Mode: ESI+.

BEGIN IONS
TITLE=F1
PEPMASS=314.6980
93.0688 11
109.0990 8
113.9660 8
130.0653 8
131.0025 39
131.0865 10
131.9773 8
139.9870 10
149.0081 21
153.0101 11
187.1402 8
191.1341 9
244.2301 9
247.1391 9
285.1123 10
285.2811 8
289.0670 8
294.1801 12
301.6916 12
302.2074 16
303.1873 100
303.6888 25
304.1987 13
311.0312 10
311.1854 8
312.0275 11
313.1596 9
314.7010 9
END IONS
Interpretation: No confident formula. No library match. RT = 8.9 min

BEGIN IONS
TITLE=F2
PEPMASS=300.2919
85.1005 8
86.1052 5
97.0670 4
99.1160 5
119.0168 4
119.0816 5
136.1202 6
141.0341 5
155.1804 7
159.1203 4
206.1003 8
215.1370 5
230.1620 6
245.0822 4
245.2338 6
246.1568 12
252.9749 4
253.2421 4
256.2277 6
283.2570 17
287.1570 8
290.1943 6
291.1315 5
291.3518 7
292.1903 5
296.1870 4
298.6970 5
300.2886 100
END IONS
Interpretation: Best ion formula, uncertain: C18H38NO2+. This scan alone may not settle the call. RT = 8.9 min

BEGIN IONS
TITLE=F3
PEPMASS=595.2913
206.1009 1
376.1765 1
389.1902 1 C29H25O+
400.1516 1 C25H22NO4+ (loss of C10H17N3O)
419.1927 2
419.2286 2 C21H31N4O5+ (loss of C14H8)
432.2821 2 C33H36+•
433.1998 2
434.2532 1
447.2284 2 C27H31N2O4+ (loss of C8H8N2O)
449.2221 2 C30H29N2O2+ (loss of C5H10N2O3)
462.2524 3 C31H32N3O+ (loss of C4H7NO4)
463.2567 1
474.1893 1 C26H26N4O5+•
479.2770 1
491.2533 1 C29H35N2O5+ (loss of C6H4N2)
507.2412 1 C31H31N4O3+ (loss of C4H8O2)
535.2717 12 C33H35N4O3+ (loss of C2H4O2)
536.2777 6
550.9109 1
551.2187 1
566.2601 2
572.3543 1
580.2711 3 C34H36N4O5+•
592.5469 2
593.3561 1
593.3972 2
595.2921 100 precursor
END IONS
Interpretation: Best ion formula, uncertain: C35H39N4O5+. This scan alone may not settle the call. RT = 9.5 min

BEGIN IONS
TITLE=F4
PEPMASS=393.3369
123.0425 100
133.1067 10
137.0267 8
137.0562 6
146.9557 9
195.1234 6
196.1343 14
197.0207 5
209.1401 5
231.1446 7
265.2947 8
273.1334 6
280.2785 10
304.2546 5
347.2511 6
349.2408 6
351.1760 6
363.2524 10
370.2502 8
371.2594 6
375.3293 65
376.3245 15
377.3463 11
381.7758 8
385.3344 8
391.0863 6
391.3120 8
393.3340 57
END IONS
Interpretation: Ion formula C25H45O3+; adduct and structure open. This scan alone may not settle the call. Some main peaks are unassigned, so the spectrum may be mixed. RT = 9.7 min

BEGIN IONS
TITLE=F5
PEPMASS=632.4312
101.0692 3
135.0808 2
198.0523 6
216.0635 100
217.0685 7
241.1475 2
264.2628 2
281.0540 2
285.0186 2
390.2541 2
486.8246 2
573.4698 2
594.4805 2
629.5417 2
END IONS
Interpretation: Tentative formulas, best first: C32H62N3O7S+, score 0.10. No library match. RT = 10.1 min

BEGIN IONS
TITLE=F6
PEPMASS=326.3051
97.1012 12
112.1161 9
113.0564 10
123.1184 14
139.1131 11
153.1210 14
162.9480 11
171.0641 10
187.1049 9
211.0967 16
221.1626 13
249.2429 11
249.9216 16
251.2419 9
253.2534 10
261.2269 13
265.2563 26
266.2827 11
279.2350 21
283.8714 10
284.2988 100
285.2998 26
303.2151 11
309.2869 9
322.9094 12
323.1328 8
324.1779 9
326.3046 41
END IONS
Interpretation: Ion formula C20H40NO2+; adduct and structure open. Some main peaks are unassigned, so the spectrum may be mixed. RT = 10.2 min

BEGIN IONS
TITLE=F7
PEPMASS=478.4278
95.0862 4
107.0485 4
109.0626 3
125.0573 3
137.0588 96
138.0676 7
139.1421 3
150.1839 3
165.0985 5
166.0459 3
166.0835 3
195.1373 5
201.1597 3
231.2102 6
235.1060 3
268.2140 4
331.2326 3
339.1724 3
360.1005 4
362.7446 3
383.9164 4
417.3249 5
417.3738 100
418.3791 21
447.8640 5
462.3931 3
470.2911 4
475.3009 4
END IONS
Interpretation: Tentative formulas, best first: C30H56NO3+, score 0.59. Top candidate: [M+H]+ of C30H55NO3. Assuming C30H56NO3+: peaks explained: 417.3738 C28H49O2+, 231.2102 C17H27+, 195.1373 C12H19O2+, 137.0588 C8H9O2+. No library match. RT = 10.3 min

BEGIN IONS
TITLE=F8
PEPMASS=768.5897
86.0939 10
111.1170 7 C8H15+
124.9370 5
146.9810 39 C2H5NaO4P+
177.0862 5
184.0745 53
184.9961 6 C5H7NaO4P+
195.0062 5
211.1093 6
256.1631 5
314.2750 5
321.2441 5 C20H33O3+
363.1083 5
364.1931 7
413.2436 6
563.5453 20 C40H69N+•
578.3986 7
585.4815 7
585.5248 13
602.4941 7
608.9724 5
661.4512 5
709.5127 45 C39H75NaO7P+ (loss of C3H9N)
710.5164 14
711.5247 10 C39H77NaO7P+ (loss of C3H7N)
766.5524 24
766.7410 5
768.5861 100 precursor
END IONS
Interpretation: Best ion formula, uncertain: C42H84NNaO7P+. Likely class: Glycerophospholipids. RT = 10.4 min

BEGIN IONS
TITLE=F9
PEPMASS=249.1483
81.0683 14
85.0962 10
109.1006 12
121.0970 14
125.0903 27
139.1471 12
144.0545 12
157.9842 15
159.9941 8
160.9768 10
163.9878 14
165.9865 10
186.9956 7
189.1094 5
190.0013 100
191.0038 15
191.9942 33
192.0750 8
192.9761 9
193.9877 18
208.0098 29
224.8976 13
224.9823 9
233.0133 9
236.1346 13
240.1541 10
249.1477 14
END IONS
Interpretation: Low-mass fragments fit 139.1471 C10H19+, 109.1006 C8H13+. No confident formula. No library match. RT = 10.7 min

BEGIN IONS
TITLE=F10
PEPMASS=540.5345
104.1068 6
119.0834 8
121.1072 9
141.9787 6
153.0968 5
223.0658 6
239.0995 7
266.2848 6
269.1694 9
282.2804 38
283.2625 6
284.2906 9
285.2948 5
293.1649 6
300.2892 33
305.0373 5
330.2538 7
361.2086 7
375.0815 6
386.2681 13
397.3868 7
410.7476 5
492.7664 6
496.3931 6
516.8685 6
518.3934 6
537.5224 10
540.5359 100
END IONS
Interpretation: Best ion formula, uncertain: C34H70NO3+. RT = 10.8 min

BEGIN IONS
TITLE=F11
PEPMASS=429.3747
83.0828 5
89.0538 4
109.0989 4
131.9735 4
164.9985 4
165.0903 100 C10H13O2+
175.1089 5
175.1429 4
177.0852 5
177.1258 4
184.0748 4
191.0063 4
194.9952 4
205.1191 5
207.1276 4
247.9580 4
251.0087 4
256.0487 4
291.1543 5
365.1100 4
368.4360 5
381.2783 6
409.3438 5
409.3889 5
427.2630 5
427.2980 15
427.3666 6
429.3701 12 precursor
END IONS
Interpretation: Best ion formula, uncertain: C29H49O2+. RT = 11.2 min

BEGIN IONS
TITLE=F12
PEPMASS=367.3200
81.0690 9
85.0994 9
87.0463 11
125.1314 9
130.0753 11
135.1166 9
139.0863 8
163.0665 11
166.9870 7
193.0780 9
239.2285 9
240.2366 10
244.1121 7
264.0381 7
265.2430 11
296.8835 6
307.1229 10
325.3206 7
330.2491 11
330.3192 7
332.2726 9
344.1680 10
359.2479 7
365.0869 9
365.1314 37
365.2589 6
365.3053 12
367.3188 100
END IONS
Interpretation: Best ion formula, uncertain: C21H44NaO3+. This scan alone may not settle the call. RT = 11.3 min

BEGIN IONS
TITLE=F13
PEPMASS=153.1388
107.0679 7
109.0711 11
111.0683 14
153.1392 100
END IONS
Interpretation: Best ion formula, uncertain: C9H17N2+. RT = 11.5 min

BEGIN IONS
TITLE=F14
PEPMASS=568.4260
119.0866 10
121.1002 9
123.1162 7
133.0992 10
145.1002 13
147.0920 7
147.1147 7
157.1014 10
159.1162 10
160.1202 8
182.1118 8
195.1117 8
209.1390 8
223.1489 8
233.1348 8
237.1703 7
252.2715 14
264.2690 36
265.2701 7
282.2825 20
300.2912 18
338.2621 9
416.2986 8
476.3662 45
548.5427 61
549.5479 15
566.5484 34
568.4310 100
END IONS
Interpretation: Low-mass fragments fit 159.1162 C12H15+, 157.1014 C12H13+, 123.1162 C9H15+, 119.0866 C9H11+. No confident formula. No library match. RT = 11.5 min

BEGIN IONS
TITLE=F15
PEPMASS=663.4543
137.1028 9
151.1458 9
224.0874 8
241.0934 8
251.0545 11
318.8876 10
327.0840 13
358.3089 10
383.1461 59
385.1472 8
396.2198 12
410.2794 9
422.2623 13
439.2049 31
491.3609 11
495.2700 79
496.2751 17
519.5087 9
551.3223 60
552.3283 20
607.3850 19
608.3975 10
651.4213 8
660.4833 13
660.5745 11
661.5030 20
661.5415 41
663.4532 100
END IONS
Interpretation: Ion formula C42H64O4P+; adduct and structure open. This scan alone may not settle the call. RT = 11.6 min

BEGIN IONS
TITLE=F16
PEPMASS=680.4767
123.1152 9
223.0647 5
294.9037 5
307.1063 6
307.2597 6
340.8642 10
355.2286 5
383.1455 11
439.2068 15
440.1989 6 C25H31NO4P+
495.2746 29
496.2732 7
545.3781 5
551.3285 26 C34H48O4P+ (loss of C8H19N)
552.3260 21 C33H47NO4P+ (loss of C9H20)
589.3968 6
595.4309 6
607.3937 43 C38H56O4P+ (loss of C4H11N)
608.3745 8
663.4574 100 C42H64O4P+ (loss of NH3)
664.4503 42 C41H63NO4P+ (loss of CH4)
665.4908 9
677.3317 6
677.4618 14
677.5208 10
678.5236 7
678.5896 7
680.4732 7 precursor
END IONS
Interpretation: Best ion formula, uncertain: C42H67NO4P+. This scan alone may not settle the call. RT = 12.2 min

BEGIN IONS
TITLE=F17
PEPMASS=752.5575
95.0872 16
101.0684 15
123.0801 9 C8H11O+
145.1136 8
184.0749 28 C12H10NO+
185.0758 11
227.2077 8
233.1572 11
266.2857 8 C18H36N+
295.3196 11
307.2998 12 C21H39O+
339.2948 9
361.2744 55 C23H37O3+
362.2841 16
392.2884 19
577.5177 16 C37H69O4+ (loss of C6H10NO3P)
611.5513 25 C38H76O3P+ (loss of C5H3NO4)
613.5703 13
615.4908 10 C39H68O3P+ (loss of C4H11NO4)
659.7736 8
694.5208 9 C40H73NO6P+ (loss of C3H6O)
748.5925 11
749.4857 18
749.6540 8
750.5213 10
750.5861 8
751.0174 10
752.5570 100 precursor
END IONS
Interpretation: Best ion formula, uncertain: C43H79NO7P+. RT = 12.7 min

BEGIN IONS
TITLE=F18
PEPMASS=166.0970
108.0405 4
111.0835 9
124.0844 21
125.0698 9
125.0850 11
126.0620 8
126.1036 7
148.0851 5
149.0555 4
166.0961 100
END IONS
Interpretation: Ion formula C8H12N3O+; adduct and structure open. This scan alone may not settle the call. RT = 12.7 min

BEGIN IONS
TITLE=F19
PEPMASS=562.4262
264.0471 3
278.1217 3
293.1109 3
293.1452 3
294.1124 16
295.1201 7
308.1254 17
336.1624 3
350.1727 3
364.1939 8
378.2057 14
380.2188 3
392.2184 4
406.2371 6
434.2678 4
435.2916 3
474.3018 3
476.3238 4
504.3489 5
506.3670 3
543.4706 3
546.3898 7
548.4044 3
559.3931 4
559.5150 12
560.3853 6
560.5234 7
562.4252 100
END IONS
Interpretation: Tentative formulas, best first: C30H61NO6P+, score 0.11. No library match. RT = 12.8 min

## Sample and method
Sample origin: Mus musculus
MS platform: maXis
Genotype: Iga knockout
Material: feces
Time: 11 months
Treatment: normal chow diet
Method: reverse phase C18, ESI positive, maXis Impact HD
Extract: ethanol-water (9:1)
Health: NASH, adenomas, no IgA
Strain: C57Bl/6
Antibiotics: none
Dataset: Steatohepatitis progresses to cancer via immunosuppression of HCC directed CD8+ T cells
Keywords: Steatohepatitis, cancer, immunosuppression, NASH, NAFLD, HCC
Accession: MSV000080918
